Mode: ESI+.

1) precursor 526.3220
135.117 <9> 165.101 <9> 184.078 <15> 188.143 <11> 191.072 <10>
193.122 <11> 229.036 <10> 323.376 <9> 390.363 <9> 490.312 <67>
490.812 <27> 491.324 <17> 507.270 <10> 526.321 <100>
By mass alone: 135.117 C10H15+. Eluted at 6.5 min.

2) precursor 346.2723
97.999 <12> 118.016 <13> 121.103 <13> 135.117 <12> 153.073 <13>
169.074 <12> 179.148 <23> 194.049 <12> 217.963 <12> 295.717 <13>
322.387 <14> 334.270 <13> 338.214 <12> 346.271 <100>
Tentative composition C20H37NNaO2+. This scan alone may not settle the call. Eluted at 7.2 min.

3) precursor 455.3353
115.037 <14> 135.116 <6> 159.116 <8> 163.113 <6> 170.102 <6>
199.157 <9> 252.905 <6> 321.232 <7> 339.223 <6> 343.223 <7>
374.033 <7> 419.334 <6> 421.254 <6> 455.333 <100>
Tentative composition C24H48NaO6+. This scan alone may not settle the call. Eluted at 7.3 min.

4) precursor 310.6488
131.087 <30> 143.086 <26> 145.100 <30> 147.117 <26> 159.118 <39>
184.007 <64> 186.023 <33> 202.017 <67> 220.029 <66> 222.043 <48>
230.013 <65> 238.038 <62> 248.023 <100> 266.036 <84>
Not annotated. Eluted at 6.2 min.

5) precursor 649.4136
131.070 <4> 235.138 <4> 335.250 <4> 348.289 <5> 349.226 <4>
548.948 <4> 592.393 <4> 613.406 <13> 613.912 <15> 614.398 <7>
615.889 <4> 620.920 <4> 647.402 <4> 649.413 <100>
No confident match or formula. Eluted at 7.6 min.

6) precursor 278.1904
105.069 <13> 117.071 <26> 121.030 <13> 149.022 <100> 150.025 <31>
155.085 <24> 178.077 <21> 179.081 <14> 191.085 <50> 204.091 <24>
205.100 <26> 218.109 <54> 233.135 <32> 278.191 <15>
Composition C20H24N+; not identified further. Eluted at 7.3 min.

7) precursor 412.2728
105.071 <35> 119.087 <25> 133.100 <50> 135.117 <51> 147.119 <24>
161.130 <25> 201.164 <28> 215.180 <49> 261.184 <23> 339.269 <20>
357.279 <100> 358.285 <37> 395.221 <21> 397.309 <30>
By mass alone: 135.117 C10H15+, 105.071 C8H9+. Eluted at 6.1 min.

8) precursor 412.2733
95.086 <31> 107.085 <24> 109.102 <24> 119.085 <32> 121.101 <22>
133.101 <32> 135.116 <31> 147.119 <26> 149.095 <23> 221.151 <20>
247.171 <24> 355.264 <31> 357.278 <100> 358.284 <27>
By mass alone: 109.102 C8H13+, 107.085 C8H11+, 95.086 C7H11+. Eluted at 6.2 min.

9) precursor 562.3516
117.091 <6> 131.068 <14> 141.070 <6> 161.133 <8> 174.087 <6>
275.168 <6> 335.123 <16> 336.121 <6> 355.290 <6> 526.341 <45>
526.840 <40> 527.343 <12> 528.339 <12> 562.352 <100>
By mass alone: 161.133 C12H17+, 141.070 C11H9+. Eluted at 6.9 min.

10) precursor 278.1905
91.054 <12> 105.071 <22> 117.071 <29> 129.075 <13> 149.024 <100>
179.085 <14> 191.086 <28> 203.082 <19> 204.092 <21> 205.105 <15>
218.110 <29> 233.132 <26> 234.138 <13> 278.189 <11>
Composition C20H24N+; not identified further. Eluted at 7.4 min.
Peak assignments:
- 91.054 C7H7+
- 105.071 C8H9+
- 117.071 C9H9+
- 179.085 C14H11+
- 191.086 C15H11+
- 233.132 C18H17+
- 278.189 C20H24N+ precursor

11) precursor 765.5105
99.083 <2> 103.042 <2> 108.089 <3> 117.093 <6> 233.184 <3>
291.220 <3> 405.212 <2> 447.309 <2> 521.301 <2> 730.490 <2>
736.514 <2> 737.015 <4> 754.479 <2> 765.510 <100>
Unassigned. Eluted at 8.5 min.

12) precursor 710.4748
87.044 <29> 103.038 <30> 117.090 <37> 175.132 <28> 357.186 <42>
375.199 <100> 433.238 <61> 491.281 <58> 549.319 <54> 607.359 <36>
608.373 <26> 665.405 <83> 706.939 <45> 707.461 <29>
By mass alone: 103.038 C4H7O3+, 87.044 C4H7O2+. Eluted at 8.5 min.

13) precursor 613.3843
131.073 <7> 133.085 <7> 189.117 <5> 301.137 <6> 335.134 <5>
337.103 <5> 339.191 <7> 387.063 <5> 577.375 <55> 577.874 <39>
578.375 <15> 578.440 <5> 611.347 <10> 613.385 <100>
No confident match or formula. Eluted at 7.1 min.

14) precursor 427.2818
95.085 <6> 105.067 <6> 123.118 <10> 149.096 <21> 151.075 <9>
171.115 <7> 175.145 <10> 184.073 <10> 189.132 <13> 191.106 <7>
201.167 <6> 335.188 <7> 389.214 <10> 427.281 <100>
By mass alone: 123.118 C9H15+. Eluted at 6.6 min.

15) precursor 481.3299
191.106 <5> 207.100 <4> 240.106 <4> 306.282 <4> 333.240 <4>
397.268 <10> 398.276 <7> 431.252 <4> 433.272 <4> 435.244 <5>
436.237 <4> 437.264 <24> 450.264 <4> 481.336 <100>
Formula candidates: C26H45N2O6+ (score 0.10, explains 68%). Eluted at 6.2 min.

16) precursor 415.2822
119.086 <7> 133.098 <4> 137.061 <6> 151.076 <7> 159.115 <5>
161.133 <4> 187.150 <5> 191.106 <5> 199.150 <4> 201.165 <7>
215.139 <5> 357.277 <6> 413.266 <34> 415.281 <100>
Tentative composition C24H40NaO4+. Eluted at 6.2 min.
Peak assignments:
- 119.086 C9H11+
- 137.061 C8H9O2+
- 151.076 C9H11O2+
- 161.133 C12H17+
- 191.106 C12H15O2+
- 201.165 C15H21+
- 215.139 C13H20NaO+
- 415.281 C24H40NaO4+ precursor
Chance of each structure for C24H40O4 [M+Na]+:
- Deoxycholic acid, CC(CCC(=O)O)C1CCC2C3CCC4CC(O)CCC4(C)C3CC(O)C12C (0.11)
- ChenoDeoxyCholic acid, CC(CCC(=O)O)C1CCC2C3C(O)CC4CC(O)CCC4(C)C3CCC12C (0.04)
- none of these (0.85)

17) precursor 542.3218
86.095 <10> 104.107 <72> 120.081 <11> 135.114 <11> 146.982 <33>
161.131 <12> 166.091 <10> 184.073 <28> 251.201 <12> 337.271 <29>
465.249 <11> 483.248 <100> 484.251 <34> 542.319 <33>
Probably LPC 20:5, C28H48NO7P, as [M+H]+. Eluted at 6.4 min.
Peak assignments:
- 104.107 C5H14NO+
- 120.081 C8H10N+
- 184.073 C5H15NO4P+
- 251.201 C16H27O2+
- 337.271 C21H37O3+
- 483.248 C25H40O7P+
- 542.319 C28H49NO7P+ precursor

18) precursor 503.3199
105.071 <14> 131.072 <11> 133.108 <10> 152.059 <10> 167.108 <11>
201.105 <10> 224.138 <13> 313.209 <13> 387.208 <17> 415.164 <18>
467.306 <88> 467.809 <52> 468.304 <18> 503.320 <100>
By mass alone: 105.071 C8H9+. Eluted at 7.3 min.

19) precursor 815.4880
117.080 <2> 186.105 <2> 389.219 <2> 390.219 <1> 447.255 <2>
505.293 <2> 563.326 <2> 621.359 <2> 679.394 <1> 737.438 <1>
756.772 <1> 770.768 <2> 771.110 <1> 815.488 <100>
Neutral losses: C6H6 to 737.438. Eluted at 9.6 min.

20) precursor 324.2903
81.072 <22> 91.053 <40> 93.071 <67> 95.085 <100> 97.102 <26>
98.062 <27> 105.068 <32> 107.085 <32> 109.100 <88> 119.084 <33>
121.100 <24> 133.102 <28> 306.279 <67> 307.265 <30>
Ion C20H38NO2+, likely [M+H]+ of C20H37NO2; structure open. Eluted at 7.2 min.
Peak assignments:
- 93.071 C7H9+
- 95.085 C7H11+
- 97.102 C7H13+
- 107.085 C8H11+
- 109.100 C8H13+
- 121.100 C9H13+
- 133.102 C10H13+
- 306.279 C20H36NO+
- 307.265 C20H35O2+

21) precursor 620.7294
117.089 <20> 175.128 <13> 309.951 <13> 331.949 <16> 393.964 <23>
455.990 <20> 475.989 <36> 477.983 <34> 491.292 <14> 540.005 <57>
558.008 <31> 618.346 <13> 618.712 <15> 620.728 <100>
Reads as inorganic or metal-containing ion. This scan alone may not settle the call. Eluted at 8.6 min.

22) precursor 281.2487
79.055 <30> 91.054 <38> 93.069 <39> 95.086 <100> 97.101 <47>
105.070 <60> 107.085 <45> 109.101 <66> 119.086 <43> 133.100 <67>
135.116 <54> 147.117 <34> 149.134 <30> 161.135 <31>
Tentatively the lipid FA 18:2 (C18H32O2, [M+H]+). Eluted at 6.7 min.
Peak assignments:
- 79.055 C6H7+
- 91.054 C7H7+
- 93.069 C7H9+
- 95.086 C7H11+
- 97.101 C7H13+
- 105.070 C8H9+
- 107.085 C8H11+
- 109.101 C8H13+
- 119.086 C9H11+
- 133.100 C10H13+
- 135.116 C10H15+
- 147.117 C11H15+
- 149.134 C11H17+

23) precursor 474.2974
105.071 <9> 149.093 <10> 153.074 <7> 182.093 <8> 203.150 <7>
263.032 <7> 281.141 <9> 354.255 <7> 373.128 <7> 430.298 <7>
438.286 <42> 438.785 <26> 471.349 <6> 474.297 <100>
By mass alone: 105.071 C8H9+. Eluted at 7.0 min.

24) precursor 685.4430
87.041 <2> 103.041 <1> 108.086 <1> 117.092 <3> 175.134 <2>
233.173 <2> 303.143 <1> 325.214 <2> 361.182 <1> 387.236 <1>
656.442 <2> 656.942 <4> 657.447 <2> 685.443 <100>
Neutral losses: CO to 657.447. By mass alone: 117.092 C6H13O2+. Eluted at 8.1 min.

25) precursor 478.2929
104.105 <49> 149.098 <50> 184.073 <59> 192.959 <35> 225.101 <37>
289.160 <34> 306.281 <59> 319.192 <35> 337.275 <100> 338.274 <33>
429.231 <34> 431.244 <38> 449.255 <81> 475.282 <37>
Tentative composition C23H45NO7P+. Eluted at 6.3 min.
Peak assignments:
- 184.073 C5H15NO4P+
- 306.281 C20H36NO+
- 337.275 C21H37O3+

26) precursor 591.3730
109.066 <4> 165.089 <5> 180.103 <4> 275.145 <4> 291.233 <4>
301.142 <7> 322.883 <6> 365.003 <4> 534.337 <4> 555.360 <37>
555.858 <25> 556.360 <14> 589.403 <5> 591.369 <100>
By mass alone: 109.066 C7H9O+. Eluted at 7.1 min.

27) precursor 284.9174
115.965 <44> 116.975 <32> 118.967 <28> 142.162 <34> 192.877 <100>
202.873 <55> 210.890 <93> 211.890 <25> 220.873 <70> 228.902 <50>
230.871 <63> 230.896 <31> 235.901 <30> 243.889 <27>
Reads as inorganic or metal-containing ion. This scan alone may not settle the call. Eluted at 13.4 min.

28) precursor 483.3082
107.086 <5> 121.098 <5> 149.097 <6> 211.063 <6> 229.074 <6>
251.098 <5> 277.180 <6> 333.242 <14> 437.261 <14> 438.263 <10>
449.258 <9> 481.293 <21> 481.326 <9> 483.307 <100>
By mass alone: 149.097 C10H13O+, 107.086 C8H11+. Eluted at 6.0 min.

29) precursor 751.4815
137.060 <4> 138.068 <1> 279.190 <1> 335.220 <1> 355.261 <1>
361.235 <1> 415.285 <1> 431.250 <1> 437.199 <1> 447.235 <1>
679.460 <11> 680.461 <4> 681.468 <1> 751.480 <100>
Tentative composition C36H72NaO14+. This ion alone may not settle the call. Eluted at 6.2 min.
Peak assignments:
- 137.060 C8H9O2+
- 431.250 C18H39O11+
- 437.199 C17H34NaO11+
- 751.480 C36H72NaO14+ precursor

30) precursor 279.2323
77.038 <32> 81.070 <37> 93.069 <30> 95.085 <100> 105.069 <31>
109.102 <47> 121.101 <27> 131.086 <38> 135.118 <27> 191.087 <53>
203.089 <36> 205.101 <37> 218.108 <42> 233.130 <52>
Composition C18H31O2+; not identified further. Much of the strong signal is not assigned to this ion. Eluted at 6.6 min.

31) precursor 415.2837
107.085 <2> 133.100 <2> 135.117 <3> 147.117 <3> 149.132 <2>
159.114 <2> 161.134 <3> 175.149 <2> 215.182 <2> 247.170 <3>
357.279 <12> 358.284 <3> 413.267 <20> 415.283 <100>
Composition C24H40NaO4+; not identified further. Eluted at 6.0 min.
Peak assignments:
- 107.085 C8H11+
- 135.117 C10H15+
- 147.117 C11H15+
- 149.132 C11H17+
- 175.149 C13H19+
- 247.170 C16H23O2+
- 415.283 C24H40NaO4+ precursor

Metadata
Source: Mus musculus
MS platform: maXis
Material: feces
Method: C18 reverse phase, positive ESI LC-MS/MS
Time: day after treatment: d10
Treatment: 2FL in drinking water
Treatment stage: Post-treatment
